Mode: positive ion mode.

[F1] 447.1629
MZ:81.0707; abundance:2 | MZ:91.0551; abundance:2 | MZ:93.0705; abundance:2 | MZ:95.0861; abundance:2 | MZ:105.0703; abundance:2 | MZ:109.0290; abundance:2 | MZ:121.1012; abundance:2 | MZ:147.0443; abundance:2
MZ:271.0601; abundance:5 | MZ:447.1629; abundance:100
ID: C21H28NaO9+; most likely C21H28O9 as [M+Na]+. No structure assigned. (p = 0.82). CE 27.5.
Peaks:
81.0707 C6H9+
91.0551 C7H7+
93.0705 C7H9+
95.0861 C7H11+
105.0703 C8H9+
109.0290 C6H5O2+
121.1012 C9H13+
147.0443 C9H7O2+
447.1629 C21H28NaO9+ precursor

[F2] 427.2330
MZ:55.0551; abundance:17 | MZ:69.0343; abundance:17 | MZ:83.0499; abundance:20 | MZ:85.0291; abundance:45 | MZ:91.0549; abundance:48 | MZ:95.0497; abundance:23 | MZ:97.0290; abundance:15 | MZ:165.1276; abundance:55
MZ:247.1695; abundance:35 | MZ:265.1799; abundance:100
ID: C22H35O8+; most likely C22H34O8 as [M+H]+. No structure assigned. (p = 0.75). CE 27.5.
Peaks:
55.0551 C4H7+
69.0343 C4H5O+
83.0499 C5H7O+
85.0291 C4H5O2+
91.0549 C7H7+
95.0497 C6H7O+
97.0290 C5H5O2+
165.1276 C11H17O+
247.1695 C16H23O2+
265.1799 C16H25O3+

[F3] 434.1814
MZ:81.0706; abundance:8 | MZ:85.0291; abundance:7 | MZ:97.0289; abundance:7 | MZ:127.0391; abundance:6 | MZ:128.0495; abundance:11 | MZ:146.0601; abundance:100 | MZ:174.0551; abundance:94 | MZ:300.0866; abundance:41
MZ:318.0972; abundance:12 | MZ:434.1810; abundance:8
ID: Candidate ion formulas, none certain: C22H28NO8+ (97% of fragment height). If C22H28NO8+: assigned ions: 318.0972 C16H16NO6+, 300.0866 C16H14NO5+, 174.0551 C10H8NO2+, 127.0391 C6H7O3+, 97.0289 C5H5O2+, 85.0291 C4H5O2+, 81.0706 C6H9+. CE 27.5.

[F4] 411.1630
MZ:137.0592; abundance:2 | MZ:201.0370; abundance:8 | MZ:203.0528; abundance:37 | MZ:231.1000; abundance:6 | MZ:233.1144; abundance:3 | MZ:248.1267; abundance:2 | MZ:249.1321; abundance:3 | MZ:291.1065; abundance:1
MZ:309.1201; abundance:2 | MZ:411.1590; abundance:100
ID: Mass differences fit C6H12O6 to 231.1000. CE 27.5.

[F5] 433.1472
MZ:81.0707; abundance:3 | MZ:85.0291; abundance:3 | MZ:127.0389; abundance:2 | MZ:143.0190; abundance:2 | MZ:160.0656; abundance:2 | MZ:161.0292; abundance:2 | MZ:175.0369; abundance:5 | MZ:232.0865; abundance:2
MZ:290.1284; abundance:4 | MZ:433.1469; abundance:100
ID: Best ion formula, uncertain: C20H26NaO9+. (p = 0.73). CE 27.5.
Peaks:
81.0707 C6H9+
85.0291 C4H5O2+
127.0389 C6H7O3+
143.0190 C2H7O7+
175.0369 C8H8NaO3+
433.1469 C20H26NaO9+ precursor

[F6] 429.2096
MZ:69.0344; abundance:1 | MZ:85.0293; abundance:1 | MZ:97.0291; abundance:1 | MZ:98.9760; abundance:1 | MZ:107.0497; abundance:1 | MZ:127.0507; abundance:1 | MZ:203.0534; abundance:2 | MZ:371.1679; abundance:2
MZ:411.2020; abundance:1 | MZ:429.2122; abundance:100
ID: Fragments with one fitting formula: 127.0507 C5H7N2O2+, 107.0497 C7H7O+, 97.0291 C5H5O2+, 85.0293 C4H5O2+, 69.0344 C4H5O+. CE 27.5.

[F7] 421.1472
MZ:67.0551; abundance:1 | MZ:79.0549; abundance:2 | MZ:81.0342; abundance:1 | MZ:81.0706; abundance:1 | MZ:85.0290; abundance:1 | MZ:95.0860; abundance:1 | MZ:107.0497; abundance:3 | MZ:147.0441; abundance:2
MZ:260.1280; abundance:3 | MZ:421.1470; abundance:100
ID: Best ion formula, uncertain: C19H26NaO9+. (p = 0.59). CE 27.5.
Peaks:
67.0551 C5H7+
79.0549 C6H7+
81.0342 C5H5O+
81.0706 C6H9+
85.0290 C4H5O2+
95.0860 C7H11+
107.0497 C7H7O+
147.0441 C9H7O2+
421.1470 C19H26NaO9+ precursor

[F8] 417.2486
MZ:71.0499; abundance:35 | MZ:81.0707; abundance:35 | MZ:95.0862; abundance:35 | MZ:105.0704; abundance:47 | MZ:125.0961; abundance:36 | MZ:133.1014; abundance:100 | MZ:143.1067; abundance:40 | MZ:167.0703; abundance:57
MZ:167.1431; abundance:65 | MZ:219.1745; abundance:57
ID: C21H37O8+; most likely C21H36O8 as [M+H]+. No structure assigned. (p = 0.81). CE 27.5.
Peaks:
71.0499 C4H7O+
81.0707 C6H9+
95.0862 C7H11+
105.0704 C8H9+
125.0961 C8H13O+
133.1014 C10H13+
143.1067 C8H15O2+
167.0703 C9H11O3+
167.1431 C11H19O+
219.1745 C15H23O+

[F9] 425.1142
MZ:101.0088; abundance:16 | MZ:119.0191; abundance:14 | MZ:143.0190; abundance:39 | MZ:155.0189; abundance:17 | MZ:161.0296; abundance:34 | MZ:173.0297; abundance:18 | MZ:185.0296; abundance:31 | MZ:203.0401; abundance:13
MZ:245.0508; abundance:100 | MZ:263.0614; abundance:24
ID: Mass differences fit C6H10O5 to 263.0614, C6H12O6 to 245.0508, C12H20O10 to 101.0088. CE 27.5.

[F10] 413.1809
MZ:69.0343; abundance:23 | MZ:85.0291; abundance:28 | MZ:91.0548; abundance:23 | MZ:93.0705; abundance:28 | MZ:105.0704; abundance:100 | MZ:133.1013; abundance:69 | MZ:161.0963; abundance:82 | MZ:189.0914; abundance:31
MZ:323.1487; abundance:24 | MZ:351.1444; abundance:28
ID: Best ion formula, uncertain: C20H29O9+. (p = 0.59). CE 27.5.
Peaks:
69.0343 C4H5O+
85.0291 C4H5O2+
91.0548 C7H7+
93.0705 C7H9+
105.0704 C8H9+
133.1013 C10H13+
161.0963 C11H13O+
189.0914 C12H13O2+
323.1487 C17H23O6+ (loss of C3H6O3)
351.1444 C18H23O7+ (loss of C2H6O2)

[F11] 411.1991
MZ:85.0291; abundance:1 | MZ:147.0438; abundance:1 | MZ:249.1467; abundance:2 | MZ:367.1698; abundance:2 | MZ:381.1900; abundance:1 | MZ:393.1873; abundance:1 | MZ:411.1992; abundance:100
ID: C19H32NaO8+; most likely C19H32O8 as [M+Na]+. No structure assigned. (p = 0.98). CE 27.5.
Peaks:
85.0291 C4H5O2+
147.0438 C9H7O2+
249.1467 C13H22NaO3+
381.1900 C18H30NaO7+ (loss of CH2O)
393.1873 C19H30NaO7+ (loss of H2O)
411.1992 C19H32NaO8+ precursor

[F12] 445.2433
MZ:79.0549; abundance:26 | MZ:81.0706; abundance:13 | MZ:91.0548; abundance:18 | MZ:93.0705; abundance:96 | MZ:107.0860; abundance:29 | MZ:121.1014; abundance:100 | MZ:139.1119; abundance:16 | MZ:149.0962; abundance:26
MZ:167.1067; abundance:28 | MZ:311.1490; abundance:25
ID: Best ion formula, uncertain: C22H37O9+. (p = 0.59). CE 27.5.
Peaks:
79.0549 C6H7+
81.0706 C6H9+
91.0548 C7H7+
93.0705 C7H9+
107.0860 C8H11+
121.1014 C9H13+
139.1119 C9H15O+
149.0962 C10H13O+
167.1067 C10H15O2+
311.1490 C16H23O6+

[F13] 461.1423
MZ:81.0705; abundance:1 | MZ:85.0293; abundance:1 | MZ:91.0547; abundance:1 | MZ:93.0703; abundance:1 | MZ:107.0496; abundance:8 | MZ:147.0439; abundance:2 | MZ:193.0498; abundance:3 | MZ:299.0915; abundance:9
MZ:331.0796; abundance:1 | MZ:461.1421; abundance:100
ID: Candidate ion formulas, none certain: C21H26NaO10+ (100% of fragment height); C23H25O10+ (94% of fragment height). The first would be C21H26O10 as [M+Na]+. If C21H26NaO10+: fragments: 331.0796 C15H16NaO7+, 299.0915 C17H15O5+, 193.0498 C10H9O4+, 147.0439 C9H7O2+, 107.0496 C7H7O+, 93.0703 C7H9+, 91.0547 C7H7+, 85.0293 C4H5O2+, 81.0705 C6H9+. Mass differences fit C6H10O5 to 299.0915. CE 27.5.

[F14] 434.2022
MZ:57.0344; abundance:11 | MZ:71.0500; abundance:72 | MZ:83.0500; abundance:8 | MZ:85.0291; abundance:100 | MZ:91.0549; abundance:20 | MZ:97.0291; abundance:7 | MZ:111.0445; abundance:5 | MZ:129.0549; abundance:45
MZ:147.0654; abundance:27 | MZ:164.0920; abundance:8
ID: [M+NH4]+ of C19H28O10; a weak lead is CC1OC(OC2C(OCc3ccccc3)OC(CO)C(O)C2O)C(O)C(O)C1O or something close to it. Likely class: Organooxygen compounds. (p = 0.52). CE 27.5.
Structure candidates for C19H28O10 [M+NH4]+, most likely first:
hydrangeifolin I, CC1OC(OCC2OC(OCc3ccccc3)C(O)C(O)C2O)C(O)C(O)C1O (15%)
CC1OC(OC2C(OCc3ccccc3)OC(CO)C(O)C2O)C(O)C(O)C1O (12%)
something else (73%)
Peaks:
57.0344 C3H5O+
71.0500 C4H7O+
83.0500 C5H7O+
85.0291 C4H5O2+
91.0549 C7H7+
97.0291 C5H5O2+
111.0445 C6H7O2+
129.0549 C6H9O3+
147.0654 C6H11O4+
164.0920 C6H14NO4+

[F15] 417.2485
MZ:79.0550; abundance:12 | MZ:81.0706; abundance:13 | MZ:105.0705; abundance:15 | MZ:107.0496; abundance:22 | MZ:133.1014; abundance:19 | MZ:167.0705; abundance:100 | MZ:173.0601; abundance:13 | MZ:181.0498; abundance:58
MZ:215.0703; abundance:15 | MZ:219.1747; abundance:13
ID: C21H37O8+; most likely C21H36O8 as [M+H]+. No structure assigned. (p = 0.81). CE 27.5.
Peaks:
79.0550 C6H7+
81.0706 C6H9+
105.0705 C8H9+
107.0496 C7H7O+
133.1014 C10H13+
167.0705 C9H11O3+
173.0601 C11H9O2+
181.0498 C9H9O4+
215.0703 C13H11O3+
219.1747 C15H23O+

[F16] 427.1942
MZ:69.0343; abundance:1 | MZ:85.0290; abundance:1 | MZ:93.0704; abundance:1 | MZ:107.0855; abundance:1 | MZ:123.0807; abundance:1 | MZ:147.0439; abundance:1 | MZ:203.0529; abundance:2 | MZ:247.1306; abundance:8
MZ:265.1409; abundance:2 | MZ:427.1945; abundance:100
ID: Best ion formula, uncertain: C19H32NaO9+. (p = 0.61). CE 27.5.
Peaks:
69.0343 C4H5O+
85.0290 C4H5O2+
93.0704 C7H9+
107.0855 C8H11+
123.0807 C8H11O+
147.0439 C9H7O2+
203.0529 C6H12NaO6+
247.1306 C13H20NaO3+
265.1409 C13H22NaO4+
427.1945 C19H32NaO9+ precursor

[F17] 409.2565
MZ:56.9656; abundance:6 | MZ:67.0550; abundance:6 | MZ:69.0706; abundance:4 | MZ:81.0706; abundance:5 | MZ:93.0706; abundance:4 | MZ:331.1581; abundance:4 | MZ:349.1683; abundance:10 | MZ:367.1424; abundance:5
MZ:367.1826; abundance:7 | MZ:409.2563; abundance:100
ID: Fragments with one fitting formula: 93.0706 C7H9+, 81.0706 C6H9+, 69.0706 C5H9+, 67.0550 C5H7+. CE 27.5.

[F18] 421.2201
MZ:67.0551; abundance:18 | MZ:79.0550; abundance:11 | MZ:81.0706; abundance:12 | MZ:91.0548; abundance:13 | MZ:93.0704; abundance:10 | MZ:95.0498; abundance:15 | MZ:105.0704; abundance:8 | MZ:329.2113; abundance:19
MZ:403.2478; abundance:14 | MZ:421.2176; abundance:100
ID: Candidate ion formulas, none certain: C21H34NaO7+ (85% of fragment height). Fragments with one fitting formula: 105.0704 C8H9+, 95.0498 C6H7O+, 93.0704 C7H9+, 91.0548 C7H7+, 81.0706 C6H9+, 79.0550 C6H7+, 67.0551 C5H7+. CE 27.5.

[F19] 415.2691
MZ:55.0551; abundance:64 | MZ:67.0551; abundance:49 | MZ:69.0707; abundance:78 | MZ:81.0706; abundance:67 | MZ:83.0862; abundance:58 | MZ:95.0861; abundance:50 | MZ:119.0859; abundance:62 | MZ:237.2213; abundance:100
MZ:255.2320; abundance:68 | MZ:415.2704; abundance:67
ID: C22H39O7+; most likely C22H38O7 as [M+H]+. No structure assigned. (p = 0.75). CE 27.5.
Peaks:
55.0551 C4H7+
67.0551 C5H7+
69.0707 C5H9+
81.0706 C6H9+
83.0862 C6H11+
95.0861 C7H11+
119.0859 C9H11+
237.2213 C16H29O+
255.2320 C16H31O2+
415.2704 C22H39O7+ precursor

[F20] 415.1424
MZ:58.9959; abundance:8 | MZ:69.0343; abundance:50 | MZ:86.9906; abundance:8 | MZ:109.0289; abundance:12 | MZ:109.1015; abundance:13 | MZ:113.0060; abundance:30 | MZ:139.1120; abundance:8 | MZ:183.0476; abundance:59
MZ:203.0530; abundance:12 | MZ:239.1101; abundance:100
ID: Candidate ion formulas, none certain: C19H27O8S+ (96% of fragment height). The first would be C19H26O8S as [M+H]+. If C19H27O8S+: peaks explained: 239.1101 C13H19O2S+, 203.0530 C12H11OS+, 183.0476 C9H11O2S+, 139.1120 C9H15O+, 113.0060 C5H5OS+, 109.1015 C8H13+, 109.0289 C6H5O2+, 86.9906 C3H3OS+, 69.0343 C4H5O+, 58.9959 C2H3S+. Mass differences fit C6H8O6 to 239.1101. CE 27.5.

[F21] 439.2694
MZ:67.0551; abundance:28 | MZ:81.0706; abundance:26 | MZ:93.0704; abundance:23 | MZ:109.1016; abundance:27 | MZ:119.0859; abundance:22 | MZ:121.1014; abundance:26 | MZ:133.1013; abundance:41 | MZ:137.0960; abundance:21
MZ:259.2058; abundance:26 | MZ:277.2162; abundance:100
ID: Best ion formula, uncertain: C24H39O7+. (p = 0.78). CE 27.5.
Peaks:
67.0551 C5H7+
81.0706 C6H9+
93.0704 C7H9+
109.1016 C8H13+
119.0859 C9H11+
121.1014 C9H13+
133.1013 C10H13+
137.0960 C9H13O+
259.2058 C18H27O+
277.2162 C18H29O2+

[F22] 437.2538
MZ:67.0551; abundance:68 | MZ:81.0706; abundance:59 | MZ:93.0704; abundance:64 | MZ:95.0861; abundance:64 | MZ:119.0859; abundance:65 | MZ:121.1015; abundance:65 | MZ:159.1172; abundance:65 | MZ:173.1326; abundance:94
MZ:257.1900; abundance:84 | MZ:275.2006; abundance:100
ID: C24H37O7+; most likely C24H36O7 as [M+H]+. No structure assigned. (p = 0.80). CE 27.5.
Peaks:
67.0551 C5H7+
81.0706 C6H9+
93.0704 C7H9+
95.0861 C7H11+
119.0859 C9H11+
121.1015 C9H13+
159.1172 C12H15+
173.1326 C13H17+
257.1900 C18H25O+
275.2006 C18H27O2+

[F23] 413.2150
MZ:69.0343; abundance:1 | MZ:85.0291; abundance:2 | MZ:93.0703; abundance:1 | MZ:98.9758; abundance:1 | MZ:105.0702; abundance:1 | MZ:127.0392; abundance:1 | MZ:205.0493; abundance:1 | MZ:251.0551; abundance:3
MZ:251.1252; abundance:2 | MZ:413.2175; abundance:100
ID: Fragments with one fitting formula: 127.0392 C6H7O3+, 105.0702 C8H9+, 93.0703 C7H9+, 85.0291 C4H5O2+, 69.0343 C4H5O+. CE 27.5.

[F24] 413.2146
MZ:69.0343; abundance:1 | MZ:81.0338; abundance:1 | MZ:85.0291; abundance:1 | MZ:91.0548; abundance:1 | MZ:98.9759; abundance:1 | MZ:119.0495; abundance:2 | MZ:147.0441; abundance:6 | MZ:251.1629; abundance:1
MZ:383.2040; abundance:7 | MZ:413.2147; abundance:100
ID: Candidate ion formulas, none certain: C19H34NaO8+ (90% of fragment height). Mass differences fit CH2O to 383.2040, C6H10O5 to 251.1629. Fragments with one fitting formula: 91.0548 C7H7+, 85.0291 C4H5O2+, 81.0338 C5H5O+, 69.0343 C4H5O+. CE 27.5.

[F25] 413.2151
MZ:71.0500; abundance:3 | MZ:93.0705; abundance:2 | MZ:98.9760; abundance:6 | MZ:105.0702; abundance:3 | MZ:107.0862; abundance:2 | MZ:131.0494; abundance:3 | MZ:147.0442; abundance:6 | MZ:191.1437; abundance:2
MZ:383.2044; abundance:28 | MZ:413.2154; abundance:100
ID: Candidate ion formulas, none certain: C19H34NaO8+ (82% of fragment height). Mass differences fit CH2O to 383.2044. Fragments with one fitting formula: 107.0862 C8H11+, 105.0702 C8H9+, 93.0705 C7H9+, 71.0500 C4H7O+. CE 27.5.

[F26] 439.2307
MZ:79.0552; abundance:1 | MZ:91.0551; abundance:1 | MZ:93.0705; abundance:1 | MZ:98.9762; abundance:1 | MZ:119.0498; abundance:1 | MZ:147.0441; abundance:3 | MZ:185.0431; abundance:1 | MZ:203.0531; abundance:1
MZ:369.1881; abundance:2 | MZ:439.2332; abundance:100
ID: Best ion formula, uncertain: C21H36NaO8+. (p = 0.70). CE 27.5.
Peaks:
79.0552 C6H7+
91.0551 C7H7+
93.0705 C7H9+
119.0498 C8H7O+
147.0441 C9H7O2+
185.0431 C6H10NaO5+
203.0531 C6H12NaO6+
369.1881 C17H30NaO7+ (loss of C4H6O)
439.2332 C21H36NaO8+ precursor

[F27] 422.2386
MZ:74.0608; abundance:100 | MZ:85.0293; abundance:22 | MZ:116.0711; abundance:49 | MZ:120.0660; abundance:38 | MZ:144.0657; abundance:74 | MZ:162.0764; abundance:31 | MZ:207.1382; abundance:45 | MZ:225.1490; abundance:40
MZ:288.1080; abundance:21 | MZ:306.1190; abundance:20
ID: Best ion formula, uncertain: C19H36NO9+. (p = 0.78). CE 27.5.
Peaks:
85.0293 C4H5O2+
162.0764 C6H12NO4+
207.1382 C13H19O2+
225.1490 C13H21O3+
306.1190 C12H20NO8+

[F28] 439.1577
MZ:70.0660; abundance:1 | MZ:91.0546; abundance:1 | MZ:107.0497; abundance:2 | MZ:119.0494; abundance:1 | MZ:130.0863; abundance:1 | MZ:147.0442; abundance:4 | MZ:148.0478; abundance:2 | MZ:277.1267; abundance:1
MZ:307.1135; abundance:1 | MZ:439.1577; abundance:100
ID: Fragments with one fitting formula: 107.0497 C7H7O+, 91.0546 C7H7+. CE 27.5.

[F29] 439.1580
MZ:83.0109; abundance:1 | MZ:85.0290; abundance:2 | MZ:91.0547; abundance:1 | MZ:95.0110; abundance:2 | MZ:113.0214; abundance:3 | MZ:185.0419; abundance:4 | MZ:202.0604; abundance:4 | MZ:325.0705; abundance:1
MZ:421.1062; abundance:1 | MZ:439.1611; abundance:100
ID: Fragments with one fitting formula: 91.0547 C7H7+, 85.0290 C4H5O2+. CE 27.5.

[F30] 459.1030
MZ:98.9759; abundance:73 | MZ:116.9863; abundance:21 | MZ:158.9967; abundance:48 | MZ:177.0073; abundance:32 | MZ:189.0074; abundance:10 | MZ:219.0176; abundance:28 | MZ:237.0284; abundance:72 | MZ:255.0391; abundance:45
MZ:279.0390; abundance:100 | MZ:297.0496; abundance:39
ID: Candidate ion formulas, none certain: C12H29O14P2+ (89% of fragment height). Mass differences fit C6H10O5 to 297.0496, C6H12O6 to 279.0390. CE 27.5.

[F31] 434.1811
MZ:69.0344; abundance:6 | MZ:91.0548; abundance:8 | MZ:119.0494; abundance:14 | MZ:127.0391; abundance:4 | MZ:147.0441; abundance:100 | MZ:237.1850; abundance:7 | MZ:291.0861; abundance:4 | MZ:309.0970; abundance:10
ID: C22H28NO8+; most likely C22H24O8 as [M+NH4]+. No structure assigned. (p = 0.80). CE 27.5.
Peaks:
69.0344 C4H5O+
91.0548 C7H7+
119.0494 C8H7O+
127.0391 C6H7O3+
147.0441 C9H7O2+
291.0861 C15H15O6+
309.0970 C15H17O7+

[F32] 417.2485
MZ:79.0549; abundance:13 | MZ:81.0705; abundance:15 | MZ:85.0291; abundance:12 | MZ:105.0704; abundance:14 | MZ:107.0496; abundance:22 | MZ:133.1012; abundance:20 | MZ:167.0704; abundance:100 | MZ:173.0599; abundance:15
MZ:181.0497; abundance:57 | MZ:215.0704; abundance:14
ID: C21H37O8+; most likely C21H36O8 as [M+H]+. No structure assigned. (p = 0.81). CE 27.5.
Peaks:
79.0549 C6H7+
81.0705 C6H9+
85.0291 C4H5O2+
105.0704 C8H9+
107.0496 C7H7O+
133.1012 C10H13+
167.0704 C9H11O3+
173.0599 C11H9O2+
181.0497 C9H9O4+
215.0704 C13H11O3+

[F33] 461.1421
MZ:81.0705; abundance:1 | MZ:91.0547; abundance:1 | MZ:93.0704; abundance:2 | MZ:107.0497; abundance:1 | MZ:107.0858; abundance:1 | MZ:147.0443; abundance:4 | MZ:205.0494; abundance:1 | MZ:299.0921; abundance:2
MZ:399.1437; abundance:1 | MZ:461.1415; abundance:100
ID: Candidate ion formulas, none certain: C23H25O10+ (96% of fragment height); C21H26NaO10+ (96% of fragment height); C27H25O5S+ (100% of fragment height). The first would be C23H24O10 as [M+H]+. If C23H25O10+: fragments: 399.1437 C22H23O7+, 299.0921 C17H15O5+, 205.0494 C11H9O4+, 147.0443 C9H7O2+, 107.0858 C8H11+, 107.0497 C7H7O+, 93.0704 C7H9+, 91.0547 C7H7+, 81.0705 C6H9+. CE 27.5.

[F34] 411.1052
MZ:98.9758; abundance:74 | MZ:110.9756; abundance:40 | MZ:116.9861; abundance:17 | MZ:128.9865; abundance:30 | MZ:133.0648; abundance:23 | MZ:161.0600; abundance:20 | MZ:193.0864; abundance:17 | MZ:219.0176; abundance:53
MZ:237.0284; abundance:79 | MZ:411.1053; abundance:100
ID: Unassigned. CE 27.5.

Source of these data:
Source given for the study: Salix chienii
Instrument: Q Exactive
Data set: Reference metabolome of Salix chienii, several tissues, redundant spectra removed
